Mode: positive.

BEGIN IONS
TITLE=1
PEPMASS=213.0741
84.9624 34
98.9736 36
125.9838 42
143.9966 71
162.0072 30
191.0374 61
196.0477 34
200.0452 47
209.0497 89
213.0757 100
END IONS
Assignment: Losses from the precursor: NH3 to 196.0477. No confident formula. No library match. Observed at 0.3 min.

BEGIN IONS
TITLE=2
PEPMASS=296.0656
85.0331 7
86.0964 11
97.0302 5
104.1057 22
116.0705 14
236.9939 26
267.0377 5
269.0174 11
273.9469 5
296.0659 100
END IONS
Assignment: Low-mass fragments fit 116.0705 C5H10NO2+, 104.1057 C5H14NO+, 86.0964 C5H12N+. Commonly read as 104.1057 (choline), 86.0964 (leucine or isoleucine immonium), though other structures fit. No confident formula. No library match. Observed at 0.3 min.

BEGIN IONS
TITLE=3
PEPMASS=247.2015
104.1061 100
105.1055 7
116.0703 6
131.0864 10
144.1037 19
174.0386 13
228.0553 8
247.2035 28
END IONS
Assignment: Low-mass fragments fit 116.0703 C5H10NO2+, 104.1061 C5H14NO+. Commonly read as 104.1061 (choline), though other structures fit. Formula candidates: C12H27N2O3+ (score 0.12, explains 37%). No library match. Observed at 0.3 min.

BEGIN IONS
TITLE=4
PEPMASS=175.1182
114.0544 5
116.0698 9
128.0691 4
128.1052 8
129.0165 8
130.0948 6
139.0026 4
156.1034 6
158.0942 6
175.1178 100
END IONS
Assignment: Ion formula C6H15N4O2+; adduct and structure open. A better scan would help confirm this. Observed at 0.3 min.

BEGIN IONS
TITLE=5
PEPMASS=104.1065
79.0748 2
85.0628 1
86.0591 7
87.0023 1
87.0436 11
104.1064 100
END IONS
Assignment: No confident formula. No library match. Observed at 0.3 min.

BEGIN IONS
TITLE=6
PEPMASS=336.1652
97.0273 9 C5H5O2+
116.0677 8
127.0385 8 C6H7O3+
128.1059 24 C7H14NO+
145.0490 9 C6H9O4+
156.1050 15
174.1125 100 C8H16NO3+
175.1159 12
334.1284 5
336.1645 98 C14H26NO8+ (precursor)
END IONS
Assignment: C14H26NO8+; most likely C14H25NO8 as [M+H]+. No structure assigned. Observed at 0.3 min.

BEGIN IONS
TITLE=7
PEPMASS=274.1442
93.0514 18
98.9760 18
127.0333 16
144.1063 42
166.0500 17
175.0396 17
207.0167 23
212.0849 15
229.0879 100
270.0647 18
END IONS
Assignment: Best ion formula, uncertain: C16H20NO3+. Much of the strong signal is not assigned to this ion. Observed at 0.4 min.

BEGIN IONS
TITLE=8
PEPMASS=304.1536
84.0437 11 C4H6NO+
130.0499 12 C5H8NO3+
145.0991 10
227.0685 12 C14H11O3+ (C3H11NO lost)
229.0474 10
243.0463 16
255.0500 9
259.0941 100 C15H15O4+ (C2H7N lost)
260.1016 27
304.1514 14 C17H22NO4+ (precursor)
END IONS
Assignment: Best ion formula, uncertain: C17H22NO4+. A better scan would help confirm this. Observed at 0.4 min.

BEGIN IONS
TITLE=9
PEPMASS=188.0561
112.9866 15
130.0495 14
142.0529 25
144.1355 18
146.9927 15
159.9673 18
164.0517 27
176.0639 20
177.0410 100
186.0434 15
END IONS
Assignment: Ion formula C7H10NO5+; adduct and structure open. A better scan would help confirm this. Much of the strong signal is not assigned to this ion. Observed at 0.4 min.

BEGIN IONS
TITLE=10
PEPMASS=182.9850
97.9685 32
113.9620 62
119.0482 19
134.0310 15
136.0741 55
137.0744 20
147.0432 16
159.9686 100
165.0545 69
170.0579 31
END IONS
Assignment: Reads as inorganic or metal-containing ion. Observed at 0.4 min.

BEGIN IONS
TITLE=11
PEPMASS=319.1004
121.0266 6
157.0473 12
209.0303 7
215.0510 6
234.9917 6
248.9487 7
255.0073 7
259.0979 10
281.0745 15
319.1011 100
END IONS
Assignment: Ion formula C11H20NaO9+; adduct and structure open. Another ion of the same compound would help confirm this. Observed at 0.5 min.

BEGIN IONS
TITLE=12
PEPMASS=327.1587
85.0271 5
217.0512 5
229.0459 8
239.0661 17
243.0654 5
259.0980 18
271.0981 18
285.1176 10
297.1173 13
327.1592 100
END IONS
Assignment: C20H23O4+; most likely C20H22O4 as [M+H]+. No structure assigned. Observed at 0.5 min.

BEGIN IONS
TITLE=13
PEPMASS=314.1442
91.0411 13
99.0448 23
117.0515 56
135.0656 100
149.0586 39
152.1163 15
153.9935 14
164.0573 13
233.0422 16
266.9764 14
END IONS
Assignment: Best ion formula, uncertain: C11H24NO9+. Another ion of the same compound would help confirm this. Observed at 0.5 min.

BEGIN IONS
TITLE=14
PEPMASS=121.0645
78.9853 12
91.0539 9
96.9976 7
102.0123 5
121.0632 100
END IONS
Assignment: Ion formula C8H9O+; adduct and structure open. A better scan would help confirm this. Observed at 0.5 min.

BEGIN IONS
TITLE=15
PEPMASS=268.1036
85.0287 8 C4H5O2+
109.0244 6
119.0322 5
136.0609 100
137.0649 7
145.0484 22 C6H9O4+
163.0622 8 C7H7N4O+
175.0480 4
268.1024 56 C10H14N5O4+ (precursor)
END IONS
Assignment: Tentatively Adenosine, Nc1ncnc2c1ncn2C1OC(CO)C(O)C1O or a related isomer (C10H13N5O4, [M+H]+). Observed at 0.5 min.
Possible structures for C10H13N5O4 [M+H]+ (probability): 0.49 Adenosine, Nc1ncnc2c1ncn2C1OC(CO)C(O)C1O; 0.51 other

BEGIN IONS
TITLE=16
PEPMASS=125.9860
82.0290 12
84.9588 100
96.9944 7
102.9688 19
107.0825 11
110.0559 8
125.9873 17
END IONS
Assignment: Probably not a sample metabolite as such: calcium adduct ion, CaC3H4NO2+. Observed at 0.5 min.

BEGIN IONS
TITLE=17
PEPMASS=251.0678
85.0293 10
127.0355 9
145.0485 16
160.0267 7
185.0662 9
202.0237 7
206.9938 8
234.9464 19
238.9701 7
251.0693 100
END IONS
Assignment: Best ion formula, uncertain: C14H12NaO3+. Another ion of the same compound would help confirm this. Observed at 0.5 min.

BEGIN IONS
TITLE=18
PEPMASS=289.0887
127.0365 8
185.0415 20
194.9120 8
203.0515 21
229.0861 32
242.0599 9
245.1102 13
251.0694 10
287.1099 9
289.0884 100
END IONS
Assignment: Ion formula C10H18NaO8+; adduct and structure open. A better scan would help confirm this. Observed at 0.6 min.

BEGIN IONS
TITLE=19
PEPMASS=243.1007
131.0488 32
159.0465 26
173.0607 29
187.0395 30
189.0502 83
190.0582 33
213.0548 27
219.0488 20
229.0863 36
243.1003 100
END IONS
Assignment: Best ion formula, uncertain: C15H15O3+. Observed at 0.6 min.

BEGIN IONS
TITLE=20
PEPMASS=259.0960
189.0534 3 C11H9O3+ (C4H6O lost)
199.0750 3 C13H11O2+ (C2H4O2 lost)
201.0554 4 C12H9O3+ (C3H6O lost)
205.0487 6 C11H9O4+ (C4H6 lost)
217.0481 3 C12H9O4+ (C3H6 lost)
227.0690 7 C14H11O3+ (CH4O lost)
228.0753 2
229.0493 19 C13H9O4+ (C2H6 lost)
244.0725 4
259.0950 100 C15H15O4+ (precursor)
END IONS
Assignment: C15H15O4+; most likely C15H14O4 as [M+H]+. No structure assigned. Observed at 0.6 min.
Possible structures for C15H14O4 [M+H]+ (probability): 0.24 Xanthoxyletin, COc1c2c(cc3oc(=O)ccc13)OC(C)(C)C=C2; 0.07 5-Methoxyseselin, COc1cc2c(c3oc(=O)ccc13)C=CC(C)(C)O2; 0.69 other

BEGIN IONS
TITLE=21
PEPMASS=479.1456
153.0522 5 C6H10NaO3+
187.0376 5
230.0898 8
235.0274 5
251.0677 100
252.0656 9
253.0775 6
263.9616 4
269.0811 25 C16H13O4+
270.0826 17
END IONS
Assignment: Ion formula C28H24NaO6+; adduct and structure open. A better scan would help confirm this. Observed at 0.6 min.

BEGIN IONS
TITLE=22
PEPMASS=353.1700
148.0758 15 C9H10NO+
160.0756 55 C10H10NO+
161.0772 3
191.1154 10
310.1242 11
311.1312 5
322.1254 9 C16H20NO6+ (CH5N lost)
351.0703 4
351.2283 4
353.1694 100 C17H25N2O6+ (precursor)
END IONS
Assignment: Tentatively CNCCc1c[nH]c2ccc(OC3OC(CO)C(O)C(O)C3O)cc12 or a related isomer (C17H24N2O6, [M+H]+). Observed at 0.6 min.
Possible structures for C17H24N2O6 [M+H]+ (probability): 0.59 CNCCc1c[nH]c2ccc(OC3OC(CO)C(O)C(O)C3O)cc12; 0.03 CNCCc1c[nH]c2cc(OC3OC(CO)C(O)C(O)C3O)ccc12 (in silico); 0.38 other

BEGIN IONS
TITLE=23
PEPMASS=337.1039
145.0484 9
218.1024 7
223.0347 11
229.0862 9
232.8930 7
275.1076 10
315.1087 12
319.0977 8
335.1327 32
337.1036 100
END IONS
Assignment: Best ion formula, uncertain: C16H21N2O2S2+. A better scan would help confirm this. Observed at 0.6 min.

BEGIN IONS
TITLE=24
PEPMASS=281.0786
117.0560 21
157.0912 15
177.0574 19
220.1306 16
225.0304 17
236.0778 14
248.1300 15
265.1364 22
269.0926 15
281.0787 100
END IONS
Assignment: Best ion formula, uncertain: C15H14NaO4+. Another ion of the same compound would help confirm this. Much of the strong signal is not assigned to this ion. Observed at 0.7 min.

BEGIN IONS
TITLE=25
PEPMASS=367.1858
160.0756 12 C10H10NO+
161.0819 2
174.9688 2
216.1478 2
319.0627 2
322.1254 7 C16H20NO6+ (C2H7N lost)
323.1330 2
347.0226 3
365.1354 2
367.1863 100 C18H27N2O6+ (precursor)
END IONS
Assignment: C18H27N2O6+; most likely C18H26N2O6 as [M+H]+. No structure assigned. A better scan would help confirm this. Observed at 0.7 min.
Possible structures for C18H26N2O6 [M+H]+ (probability): 0.48 CN(C)CCc1c[nH]c2ccc(OC3OC(CO)C(O)C(O)C3O)cc12; 0.17 CN(C)CCc1c[nH]c2cc(OC3OC(CO)C(O)C(O)C3O)ccc12; 0.35 other

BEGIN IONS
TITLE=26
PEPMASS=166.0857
84.9585 24
93.0698 7 C7H9+ (piece *Cc1ccccc1)
120.0804 99 C8H10N+ phenylalanine immonium
121.0876 8
125.9903 11
131.0497 9 C9H7O+ (H2O + NH3 lost)
143.9926 15
149.0598 7 C9H9O2+ (NH3 lost)
162.0022 23
166.0855 100 C9H12NO2+ (precursor)
END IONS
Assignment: Likely Phenylalanine, NC(Cc1ccccc1)C(=O)O (C9H11NO2, [M+H]+). Observed at 0.8 min.
Possible structures for C9H11NO2 [M+H]+ (probability): 0.86 Phenylalanine, NC(Cc1ccccc1)C(=O)O; 0.14 other

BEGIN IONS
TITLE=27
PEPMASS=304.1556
113.0584 12 C6H9O2+
145.0381 14
190.0521 10
229.0858 10 C14H13O3+ (C3H9NO lost)
259.0959 100 C15H15O4+ (C2H7N lost)
264.9815 14
265.0833 9
290.0819 10
302.1345 15
304.1524 10 C17H22NO4+ (precursor)
END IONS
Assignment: Best ion formula, uncertain: C17H22NO4+. Observed at 0.8 min.

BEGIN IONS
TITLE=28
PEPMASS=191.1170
84.0810 5 C5H10N+
115.0528 4 C9H7+ (C2H8N2O lost)
119.9730 5
148.0739 10
160.0378 4
160.0748 100 C10H10NO+ (CH5N lost)
166.9590 4
167.0369 7
179.0523 5
191.1173 33 C11H15N2O+ (precursor)
END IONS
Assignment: C11H15N2O+; most likely C11H14N2O as [M+H]+. No structure assigned. Likely class: Indoles and derivatives. A better scan would help confirm this. Observed at 0.8 min.
Possible structures for C11H14N2O [M+H]+ (probability): 0.22 N-Methylserotonin, CNCCc1c[nH]c2ccc(O)cc12; 0.06 Norpsilocin, CNCCc1c[nH]c2cccc(O)c12; 0.04 alline, CN1CCC2(O)c3ccccc3NC12; 0.68 other

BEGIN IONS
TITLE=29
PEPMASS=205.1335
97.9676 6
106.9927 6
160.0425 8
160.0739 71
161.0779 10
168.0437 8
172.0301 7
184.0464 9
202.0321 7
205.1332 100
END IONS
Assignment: Ion formula C12H17N2O+; adduct and structure open. A better scan would help confirm this. Observed at 0.8 min.

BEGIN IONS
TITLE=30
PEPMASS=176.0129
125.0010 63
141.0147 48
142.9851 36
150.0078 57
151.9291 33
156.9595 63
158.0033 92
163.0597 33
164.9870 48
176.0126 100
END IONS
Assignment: Losses from the precursor: H2O to 158.0033. No confident formula. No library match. Observed at 0.9 min.

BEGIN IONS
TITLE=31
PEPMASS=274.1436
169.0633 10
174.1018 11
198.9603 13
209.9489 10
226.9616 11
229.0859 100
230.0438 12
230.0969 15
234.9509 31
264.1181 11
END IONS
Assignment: Best ion formula, uncertain: C16H20NO3+. Much of the strong signal is not assigned to this ion. Observed at 0.9 min.

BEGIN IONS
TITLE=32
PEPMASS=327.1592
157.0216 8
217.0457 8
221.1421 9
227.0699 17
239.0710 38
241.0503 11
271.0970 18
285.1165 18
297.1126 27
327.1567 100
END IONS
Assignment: Ion formula C20H23O4+; adduct and structure open. Observed at 1.0 min.

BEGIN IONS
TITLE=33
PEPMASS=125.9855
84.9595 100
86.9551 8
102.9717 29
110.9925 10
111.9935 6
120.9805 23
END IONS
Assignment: Probably not a sample metabolite as such: calcium adduct ion, CaC3H4NO2+. Observed at 1.1 min.

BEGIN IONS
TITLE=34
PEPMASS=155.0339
125.0846 8
134.9396 5
137.0234 100 C7H5O3+ (H2O lost)
138.0311 5
155.0333 38 C7H7O4+ (precursor)
END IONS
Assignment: C7H7O4+; most likely C7H6O4 as [M+H]+. No structure assigned. Observed at 1.1 min.
Possible structures for C7H6O4 [M+H]+ (probability): 0.11 2,4-Dihydroxybenzoic acid, O=C(O)c1ccc(O)cc1O; 0.06 3,5-dihydroxybenzoic acid, O=C(O)c1cc(O)cc(O)c1; 0.05 3-acetyl-4-hydroxypyran-2-one, CC(=O)c1c(O)ccoc1=O; 0.04 3,4,5-trihydroxycyclohepta-2,4,6-trien-1-one, O=c1ccc(O)c(O)c(O)c1; 0.04 2,3-Dihydroxybenzoic acid, O=C(O)c1cccc(O)c1O; 0.70 other

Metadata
Source: Citrus sinensis
MS platform: maXis 4G
Preparation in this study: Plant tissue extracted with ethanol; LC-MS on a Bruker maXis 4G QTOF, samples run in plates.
Material: Leaf
Genotype: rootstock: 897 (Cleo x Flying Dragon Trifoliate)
Health: Survivor
Hlb disease rating: 2.5
Strain: Ruby Red
Title: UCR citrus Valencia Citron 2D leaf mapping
